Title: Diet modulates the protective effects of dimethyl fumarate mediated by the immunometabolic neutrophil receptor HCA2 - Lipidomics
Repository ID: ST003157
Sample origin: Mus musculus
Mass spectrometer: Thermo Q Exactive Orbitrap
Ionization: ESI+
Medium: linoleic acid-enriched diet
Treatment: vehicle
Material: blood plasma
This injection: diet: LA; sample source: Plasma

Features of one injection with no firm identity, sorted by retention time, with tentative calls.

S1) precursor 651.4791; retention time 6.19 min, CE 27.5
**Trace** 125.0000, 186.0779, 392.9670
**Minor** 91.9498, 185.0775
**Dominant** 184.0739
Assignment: Lipid PC 26:0 (C34H68NO8P, [M+H]+); chains and positions are not fixed. What was isolated is the M+1 isotope of that ion.

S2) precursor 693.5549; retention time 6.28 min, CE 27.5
**Trace** 86.0969 [C5H12N+], 179.8193, 440.6897, 508.9506, 538.0665, 575.5018, 616.8965
**Minor** 91.9491
**Dominant** 184.0741 [C5H15NO4P+]
Assignment: Probably SM 32:0;O3, C37H77N2O7P, as [M+H]+.

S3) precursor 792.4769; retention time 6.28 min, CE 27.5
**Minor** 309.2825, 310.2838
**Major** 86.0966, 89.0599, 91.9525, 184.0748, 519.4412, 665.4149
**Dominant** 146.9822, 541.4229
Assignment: Fragments with one fitting formula: 89.0599 C4H9O2+, 86.0966 C5H12N+. Often a marker: 89.0599 (polyethylene glycol unit); isomers are possible.

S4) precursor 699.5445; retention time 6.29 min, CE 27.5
**Trace** 52.9181, 86.0965 [C5H12N+], 146.9819, 153.8169, 326.0006, 416.6614
**Minor** 91.9521, 655.4995
**Dominant** 184.0742 [C5H15NO4P+]
Assignment: C39H76N2O6P+; most likely C39H75N2O6P as [M+H]+. No structure assigned. Class: Sphingolipids.

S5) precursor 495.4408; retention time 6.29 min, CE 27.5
**Major** 81.0702 [C6H9+], 83.0857 [C6H11+], 85.1012 [C6H13+], 91.9505, 109.1017 [C8H13+], 183.1755 [C12H23O+]
**Dominant** 57.0704 [C4H9+], 71.0858 [C5H11+], 95.0860 [C7H11+], 495.4399 [precursor]
Assignment: Best ion formula, uncertain: C31H59O4+.

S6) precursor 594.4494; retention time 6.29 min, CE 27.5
**Trace** 86.0965, 91.9547, 372.4564, 410.7805, 444.9303, 591.6472
**Minor** 91.9493
**Dominant** 184.0741 [C5H15NO4P+]
Assignment: Probably PC O-23:0, C31H64NO7P, as [M+H]+.

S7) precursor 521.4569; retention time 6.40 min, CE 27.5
**Major** 57.0703 [C4H9+], 67.0546 [C5H7+], 83.0859 [C6H11+], 85.1015 [C6H13+]
**Dominant** 69.0702 [C5H9+], 71.0859 [C5H11+], 81.0701 [C6H9+], 95.0858 [C7H11+], 109.1013 [C8H13+], 521.4592 [precursor]
Assignment: C33H61O4+; most likely C33H62O5 as [M+H-H2O]+. No structure assigned.

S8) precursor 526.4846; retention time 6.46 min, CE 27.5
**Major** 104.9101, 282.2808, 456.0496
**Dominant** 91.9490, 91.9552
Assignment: Ion formula C32H64NO4+; adduct and structure open. This scan alone may not settle the call. Much of the strong signal is not assigned to this ion.

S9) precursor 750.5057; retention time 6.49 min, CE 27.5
**Minor** 81.0616, 417.4203, 469.0954, 493.7874, 545.4617
**Major** 91.9530
**Dominant** 86.0968 [C5H12N+], 146.9821 [C2H5NaO4P+], 184.0741, 567.4404
Assignment: Best ion formula, uncertain: C40H74NNaO8P+.

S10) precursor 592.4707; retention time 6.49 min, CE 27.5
**Trace** 91.9486, 543.1793
**Minor** 91.9537, 184.0740 [C5H15NO4P+], 592.4706 [precursor]
**Dominant** 104.1073 [C5H14NO+]
Assignment: Probably LPC O-24:1, C32H66NO6P, as [M+H]+.

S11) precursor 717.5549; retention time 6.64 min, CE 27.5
**Trace** 86.0967
**Dominant** 184.0740 [C5H15NO4P+]
Assignment: C39H78N2O7P+; most likely C39H77N2O7P as [M+H]+. No structure assigned.

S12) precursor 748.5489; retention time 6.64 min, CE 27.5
**Trace** 91.9542, 120.0873, 154.8350, 309.2796, 472.5274
**Dominant** 184.0740 [C5H15NO4P+]
Assignment: C40H79NO9P+; most likely C40H78NO9P as [M+H]+. No structure assigned.

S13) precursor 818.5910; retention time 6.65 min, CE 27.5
**Trace** 86.0963, 146.9819, 303.8618, 387.2208, 468.5551, 509.3974, 627.8685
**Minor** 91.9521, 567.4394 [C30H64O7P+]
**Dominant** 184.0740 [C5H15NO4P+]
Assignment: Probably PC 36:2;O2, C44H84NO10P, as [M+H]+.

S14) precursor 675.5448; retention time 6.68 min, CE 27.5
**Minor** 91.9507
**Dominant** 184.0740 [C5H15NO4P+]
Assignment: C37H76N2O6P+; most likely C37H75N2O6P as [M+H]+. No structure assigned.

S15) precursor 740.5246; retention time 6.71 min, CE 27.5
**Minor** 86.0966 [C5H12N+], 105.9427, 154.9798, 287.2329, 676.5258, 681.4663
**Major** 91.9521, 184.0740 [C5H15NO4P+], 557.4709
**Dominant** 740.5289 [precursor]
Assignment: Best ion formula, uncertain: C41H75NO8P+. This scan alone may not settle the call.

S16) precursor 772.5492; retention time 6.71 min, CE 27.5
**Trace** 71.0056, 89.0607, 104.1079 [C5H14NO+]
**Minor** 86.0974 [C5H12N+], 91.9492, 251.8412, 560.3447, 589.4899
**Dominant** 184.0739 [C5H15NO4P+]
Assignment: Probably PC 34:3;O, C42H78NO9P, as [M+H]+. This scan alone may not settle the call.

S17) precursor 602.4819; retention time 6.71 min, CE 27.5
**Minor** 286.3539, 378.2710 [C19H40NO4S+], 406.0334
**Major** 124.0067 [C2H6NO3S+], 341.8614, 584.4730 [C34H66NO4S+ (H2O lost)]
**Dominant** 91.9503, 334.2415 [C17H36NO3S+], 352.2515 [C17H38NO4S+]
Assignment: Best ion formula, uncertain: C34H68NO5S+. Another ion of the same compound would help confirm this.

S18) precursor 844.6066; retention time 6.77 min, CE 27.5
**Trace** 181.9370, 309.2793 [C20H37O2+], 540.3355 [C25H51NO9P+], 618.9720, 830.7865
**Minor** 91.9483, 91.9547, 661.4842 [C36H70O8P+], 671.0569
**Dominant** 184.0739 [C5H15NO4P+]
Assignment: A weak lead: PC 38:3;O2, C46H86NO10P, [M+H]+.

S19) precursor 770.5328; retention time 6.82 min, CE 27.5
**Minor** 89.0601, 91.9530, 104.1075 [C5H14NO+], 137.1612, 251.9269, 421.4195, 587.4659, 754.8677, 766.5726
**Dominant** 184.0740 [C5H15NO4P+]
Assignment: A weak lead: PC 34:4;O, C42H76NO9P, [M+H]+.

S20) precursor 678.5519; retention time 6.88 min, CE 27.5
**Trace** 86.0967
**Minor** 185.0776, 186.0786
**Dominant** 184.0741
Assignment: Formula candidates: C36H77N3O6P+ 0.17. The spectrum may be mixed.

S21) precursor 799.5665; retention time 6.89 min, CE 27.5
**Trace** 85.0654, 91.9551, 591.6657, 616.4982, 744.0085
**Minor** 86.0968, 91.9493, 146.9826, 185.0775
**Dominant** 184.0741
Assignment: Probably PC 36:4;O, C44H80NO9P, as [M+H]+. What was isolated is the M+1 isotope of that ion.

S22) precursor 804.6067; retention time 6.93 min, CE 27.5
**Trace** 86.0967 [C5H12N+]
**Dominant** 184.0741 [C5H15NO4P+]
Assignment: C44H87NO9P+; most likely C44H86NO9P as [M+H]+. No structure assigned. Class: Glycerophospholipids. The spectrum may be mixed.

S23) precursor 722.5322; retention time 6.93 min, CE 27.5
**Trace** 86.0970, 104.1079, 254.1774, 257.9599, 398.3182, 406.9289, 420.0415, 420.8903
**Minor** 91.9532
**Dominant** 184.0740 [C5H15NO4P+]
Assignment: A weak lead: PC 30:0;O, C38H76NO9P, [M+H]+.

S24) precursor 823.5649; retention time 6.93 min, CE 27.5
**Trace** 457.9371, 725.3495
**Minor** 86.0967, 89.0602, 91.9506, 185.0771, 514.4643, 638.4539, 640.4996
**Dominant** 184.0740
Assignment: Fragments with one fitting formula: 89.0602 C4H9O2+, 86.0967 C5H12N+.

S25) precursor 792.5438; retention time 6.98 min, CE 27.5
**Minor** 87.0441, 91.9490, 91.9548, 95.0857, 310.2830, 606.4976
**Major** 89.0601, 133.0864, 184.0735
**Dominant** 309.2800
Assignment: Fragments with one fitting formula: 95.0857 C7H11+, 89.0601 C4H9O2+, 87.0441 C4H7O2+. Often a marker: 89.0601 (polyethylene glycol unit); isomers are possible. The spectrum may be mixed.

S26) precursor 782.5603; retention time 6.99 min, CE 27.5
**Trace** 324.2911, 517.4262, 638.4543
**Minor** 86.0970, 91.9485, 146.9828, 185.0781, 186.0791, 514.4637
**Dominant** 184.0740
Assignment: Probably PC 36:5, C44H78NO8P, as [M+H]+. What was isolated is the M+2 isotope of that ion.

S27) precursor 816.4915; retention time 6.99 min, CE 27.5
**Minor** 91.9547, 152.9772, 162.9565 [C2H5KO4P+], 308.3106, 422.8554, 588.8135, 617.5208
**Major** 86.0968 [C5H12N+], 91.9486
**Dominant** 184.0741
Assignment: Probably PC 36:6, C44H76NO8P, as [M+K]+. Another ion of the same compound would help confirm this.

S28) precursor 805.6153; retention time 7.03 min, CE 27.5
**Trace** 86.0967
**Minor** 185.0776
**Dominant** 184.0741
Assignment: A weak lead: PC O-36:2;O2, C44H86NO9P, [M+H]+. What was isolated is the M+1 isotope of that ion. The spectrum may be mixed.

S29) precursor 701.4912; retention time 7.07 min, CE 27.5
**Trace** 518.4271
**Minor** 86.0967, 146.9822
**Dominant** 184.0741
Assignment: Best ion formula, uncertain: C36H72NNaO8P+. What was isolated is the M+1 isotope of that ion. The spectrum may be mixed.

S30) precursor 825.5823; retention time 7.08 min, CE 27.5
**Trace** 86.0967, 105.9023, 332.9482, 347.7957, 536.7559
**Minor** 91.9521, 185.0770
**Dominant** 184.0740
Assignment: A weak lead: PC 38:5;O, C46H82NO9P, [M+H]+. What was isolated is the M+1 isotope of that ion.
